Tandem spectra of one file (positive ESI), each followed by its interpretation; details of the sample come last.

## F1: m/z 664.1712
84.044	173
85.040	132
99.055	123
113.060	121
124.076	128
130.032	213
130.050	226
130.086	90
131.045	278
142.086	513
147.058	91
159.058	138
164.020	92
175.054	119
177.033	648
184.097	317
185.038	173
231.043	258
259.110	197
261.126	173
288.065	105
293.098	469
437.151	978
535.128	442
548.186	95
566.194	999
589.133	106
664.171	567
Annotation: Losses from the precursor: H3PO4 to 566.194, C5H7NO3 to 535.128. Low-mass fragments fit 142.086 C7H12NO2+, 130.086 C6H12NO2+, 130.050 C5H8NO3+, 124.076 C7H10NO+, 113.060 C6H9O2+, 99.055 C4H7N2O+, 85.040 C3H5N2O+, 84.044 C4H6NO+. Commonly read as 84.044 (glutamate or glutamine fragment), though other structures fit. Retention time: 3.0 min.

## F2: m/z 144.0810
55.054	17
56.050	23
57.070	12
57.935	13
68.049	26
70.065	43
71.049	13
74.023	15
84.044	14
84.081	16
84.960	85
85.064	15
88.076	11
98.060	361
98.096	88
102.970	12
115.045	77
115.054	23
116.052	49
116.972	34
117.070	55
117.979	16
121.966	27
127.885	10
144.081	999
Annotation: Composition C10H10N+; not identified further. Retention time: 3.3 min.

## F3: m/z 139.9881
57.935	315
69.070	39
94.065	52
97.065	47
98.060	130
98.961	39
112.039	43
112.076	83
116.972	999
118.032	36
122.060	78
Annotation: Likely inorganic or metal-containing ion. This scan alone may not settle the call. Retention time: 3.3 min.

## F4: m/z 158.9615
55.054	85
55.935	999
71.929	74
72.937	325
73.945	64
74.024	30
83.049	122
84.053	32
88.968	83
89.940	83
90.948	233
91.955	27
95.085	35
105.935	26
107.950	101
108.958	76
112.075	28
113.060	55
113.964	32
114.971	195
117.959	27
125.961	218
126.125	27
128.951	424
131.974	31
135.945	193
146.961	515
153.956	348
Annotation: Likely inorganic or metal-containing ion. Retention time: 3.2 min.

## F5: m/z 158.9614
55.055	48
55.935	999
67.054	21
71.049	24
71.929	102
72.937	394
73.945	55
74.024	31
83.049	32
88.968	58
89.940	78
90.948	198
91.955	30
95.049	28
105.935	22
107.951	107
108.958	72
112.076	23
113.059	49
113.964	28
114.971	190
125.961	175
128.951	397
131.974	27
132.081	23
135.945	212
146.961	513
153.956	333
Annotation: Likely inorganic or metal-containing ion. Retention time: 3.0 min.

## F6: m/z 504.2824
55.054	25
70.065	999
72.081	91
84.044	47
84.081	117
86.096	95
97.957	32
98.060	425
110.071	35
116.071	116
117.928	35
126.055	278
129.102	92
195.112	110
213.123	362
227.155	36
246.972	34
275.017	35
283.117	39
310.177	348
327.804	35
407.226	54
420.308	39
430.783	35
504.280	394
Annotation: Likely O=C(O)C1CCCN1C(=O)C1CCCN1C(=O)C1CCCN1C(=O)C1CCCN1C(=O)C1CCCN1 or a close isomer (C25H37N5O6, [M+H]+). Retention time: 3.2 min.
Peak formulas, by exact mass: 504.280 = C25H38N5O6+ precursor; 310.177 = C15H24N3O4+; 213.123 = C10H17N2O3+; 195.112 = C10H15N2O2+; 126.055 = C6H8NO2+; 116.071 = C5H10NO2+; 98.060 = C5H8NO+; 86.096 = C5H12N+; 84.081 = C5H10N+; 84.044 = C4H6NO+; 72.081 = C4H10N+; 70.065 = C4H8N+
Possible structures for C25H37N5O6 [M+H]+ (probability): O=C(O)C1CCCN1C(=O)C1CCCN1C(=O)C1CCCN1C(=O)C1CCCN1C(=O)C1CCCN1: 77%; none of these: 23%

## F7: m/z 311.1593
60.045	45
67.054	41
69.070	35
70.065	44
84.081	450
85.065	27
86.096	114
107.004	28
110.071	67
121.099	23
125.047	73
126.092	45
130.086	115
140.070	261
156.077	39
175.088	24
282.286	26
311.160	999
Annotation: C15H23N2O5+; most likely C15H22N2O5 as [M+H]+. No structure assigned. Class: Carboxylic acids and derivatives. Retention time: 3.1 min.
Peak formulas, by exact mass: 311.160 = C15H23N2O5+ precursor; 140.070 = C7H10NO2+; 130.086 = C6H12NO2+; 126.092 = C7H12NO+; 125.047 = C6H7NO2+•; 86.096 = C5H12N+; 85.065 = C5H9O+; 84.081 = C5H10N+; 70.065 = C4H8N+; 69.070 = C5H9+; 67.054 = C5H7+; 60.045 = C2H6NO+

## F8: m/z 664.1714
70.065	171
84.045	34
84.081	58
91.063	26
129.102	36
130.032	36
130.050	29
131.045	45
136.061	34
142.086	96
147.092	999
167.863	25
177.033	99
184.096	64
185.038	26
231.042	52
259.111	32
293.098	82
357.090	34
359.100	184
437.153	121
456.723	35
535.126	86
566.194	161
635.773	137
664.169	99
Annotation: Losses from the precursor: H3PO4 to 566.194. Low-mass fragments fit 147.092 C9H11N2+, 142.086 C7H12NO2+, 84.081 C5H10N+, 70.065 C4H8N+. Commonly read as 70.065 (proline immonium), though other structures fit. Retention time: 3.2 min.

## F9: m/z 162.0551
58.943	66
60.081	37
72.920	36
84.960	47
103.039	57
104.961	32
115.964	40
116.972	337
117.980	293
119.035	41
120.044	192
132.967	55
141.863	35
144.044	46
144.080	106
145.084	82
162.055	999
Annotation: Composition C9H8NO2+; not identified further. This scan alone may not settle the call. Retention time: 3.2 min.

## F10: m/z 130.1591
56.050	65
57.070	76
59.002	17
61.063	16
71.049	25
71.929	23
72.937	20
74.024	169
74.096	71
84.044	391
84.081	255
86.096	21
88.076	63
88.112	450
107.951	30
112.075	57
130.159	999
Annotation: Ion formula probably C8H20N+. Retention time: 3.0 min.

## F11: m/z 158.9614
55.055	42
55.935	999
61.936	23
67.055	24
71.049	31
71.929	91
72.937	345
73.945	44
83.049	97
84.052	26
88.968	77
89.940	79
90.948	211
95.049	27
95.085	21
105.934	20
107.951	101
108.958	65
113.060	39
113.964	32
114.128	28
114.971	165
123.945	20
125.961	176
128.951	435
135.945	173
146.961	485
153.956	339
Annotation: Likely inorganic or metal-containing ion. Retention time: 3.1 min.

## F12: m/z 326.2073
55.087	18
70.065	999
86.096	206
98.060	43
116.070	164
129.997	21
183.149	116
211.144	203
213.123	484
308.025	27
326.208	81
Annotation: Tentatively Ile-Pro-Pro, CCC(C)C(N)C(=O)N1CCCC1C(=O)N1CCCC1C(=O)O or a related isomer (C16H27N3O4, [M+H]+). Class: Polypeptides. Retention time: 3.2 min.
Peak formulas, by exact mass: 326.208 = C16H28N3O4+ precursor; 213.123 = C10H17N2O3+; 211.144 = C11H19N2O2+; 183.149 = C10H19N2O+; 116.070 = C5H10NO2+; 98.060 = C5H8NO+; 86.096 = C5H12N+; 70.065 = C4H8N+
Possible structures for C16H27N3O4 [M+H]+ (probability): Ile-Pro-Pro, CCC(C)C(N)C(=O)N1CCCC1C(=O)N1CCCC1C(=O)O: 57%; Leu-Pro-Pro, CC(C)CC(N)C(=O)N1CCCC1C(=O)N1CCCC1C(=O)O: 13%; none of these: 30%

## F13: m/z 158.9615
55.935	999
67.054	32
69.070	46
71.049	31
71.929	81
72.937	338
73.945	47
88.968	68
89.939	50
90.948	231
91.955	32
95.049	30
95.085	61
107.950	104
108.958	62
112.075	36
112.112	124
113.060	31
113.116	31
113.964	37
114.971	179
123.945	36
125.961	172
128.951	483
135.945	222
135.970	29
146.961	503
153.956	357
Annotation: Likely inorganic or metal-containing ion. Retention time: 3.3 min.

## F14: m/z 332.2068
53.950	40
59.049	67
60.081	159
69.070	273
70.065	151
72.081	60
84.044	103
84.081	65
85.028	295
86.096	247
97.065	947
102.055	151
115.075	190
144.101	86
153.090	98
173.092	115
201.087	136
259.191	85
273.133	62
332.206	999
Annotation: Ion formula probably C16H30NO6+. The call may need more than this one scan. Retention time: 3.2 min.
Peak formulas, by exact mass: 332.206 = C16H30NO6+ precursor; 273.133 = C13H21O6+; 153.090 = C9H13O2+; 144.101 = C7H14NO2+; 115.075 = C6H11O2+; 102.055 = C4H8NO2+; 97.065 = C6H9O+; 86.096 = C5H12N+; 85.028 = C4H5O2+; 84.081 = C5H10N+; 84.044 = C4H6NO+; 72.081 = C4H10N+; 70.065 = C4H8N+; 69.070 = C5H9+; 60.081 = C3H10N+; 59.049 = C3H7O+

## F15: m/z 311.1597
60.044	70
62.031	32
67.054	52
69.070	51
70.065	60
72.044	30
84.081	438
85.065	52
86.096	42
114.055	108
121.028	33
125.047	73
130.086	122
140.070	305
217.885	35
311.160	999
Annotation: C15H23N2O5+; most likely C15H22N2O5 as [M+H]+. No structure assigned. Class: Carboxylic acids and derivatives. Retention time: 3.0 min.
Peak formulas, by exact mass: 311.160 = C15H23N2O5+ precursor; 140.070 = C7H10NO2+; 130.086 = C6H12NO2+; 125.047 = C6H7NO2+•; 121.028 = C7H5O2+; 114.055 = C5H8NO2+; 86.096 = C5H12N+; 85.065 = C5H9O+; 84.081 = C5H10N+; 72.044 = C3H6NO+; 70.065 = C4H8N+; 69.070 = C5H9+; 67.054 = C5H7+; 60.044 = C2H6NO+

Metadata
Sample origin: Mus musculus
Acquired on: Q Exactive
Preparation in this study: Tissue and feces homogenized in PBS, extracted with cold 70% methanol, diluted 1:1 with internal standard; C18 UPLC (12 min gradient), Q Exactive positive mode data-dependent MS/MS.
Extract: 70% methanol
Material: liver
Project: BAAT knockout mouse metabolome
